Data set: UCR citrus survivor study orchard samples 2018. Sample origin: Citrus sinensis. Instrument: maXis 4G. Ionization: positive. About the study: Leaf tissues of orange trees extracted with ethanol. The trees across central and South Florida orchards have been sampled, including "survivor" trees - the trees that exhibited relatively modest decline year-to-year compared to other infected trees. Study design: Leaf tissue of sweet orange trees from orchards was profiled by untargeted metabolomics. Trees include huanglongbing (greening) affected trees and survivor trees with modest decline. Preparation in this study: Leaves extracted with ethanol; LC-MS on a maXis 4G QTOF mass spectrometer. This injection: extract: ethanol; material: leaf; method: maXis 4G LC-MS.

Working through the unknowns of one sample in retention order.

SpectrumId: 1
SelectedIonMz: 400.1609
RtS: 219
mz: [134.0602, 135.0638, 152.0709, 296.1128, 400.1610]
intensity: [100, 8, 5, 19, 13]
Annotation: Tentative composition C18H26NO9+.
Peaks:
- 400.1610: precursor
- 296.1128: C14H18NO6+
- 152.0709: C8H10NO2+
- 134.0602: C8H8NO+
Possible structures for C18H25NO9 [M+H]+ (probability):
- CNc1ccccc1C(=O)OCC1OC(OC(C)(C)C(=O)O)C(O)C(O)C1O (in silico) 11%
- none of these 89%

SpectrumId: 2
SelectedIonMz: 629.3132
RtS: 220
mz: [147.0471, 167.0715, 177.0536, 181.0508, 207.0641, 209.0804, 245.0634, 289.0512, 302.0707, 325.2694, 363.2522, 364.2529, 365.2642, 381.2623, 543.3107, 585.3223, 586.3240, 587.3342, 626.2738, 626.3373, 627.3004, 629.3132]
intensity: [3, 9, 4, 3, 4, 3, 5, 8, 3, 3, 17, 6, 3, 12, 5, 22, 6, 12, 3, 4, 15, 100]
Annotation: Mass differences fit CO2 to 585.3223.

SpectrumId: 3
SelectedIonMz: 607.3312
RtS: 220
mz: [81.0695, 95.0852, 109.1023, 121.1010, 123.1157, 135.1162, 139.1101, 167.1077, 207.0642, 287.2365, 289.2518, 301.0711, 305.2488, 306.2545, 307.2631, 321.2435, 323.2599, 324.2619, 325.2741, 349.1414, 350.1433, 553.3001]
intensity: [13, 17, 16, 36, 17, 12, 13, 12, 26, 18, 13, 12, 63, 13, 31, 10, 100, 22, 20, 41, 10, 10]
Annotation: By mass alone: 121.1010 C9H13+, 95.0852 C7H11+, 81.0695 C6H9+.
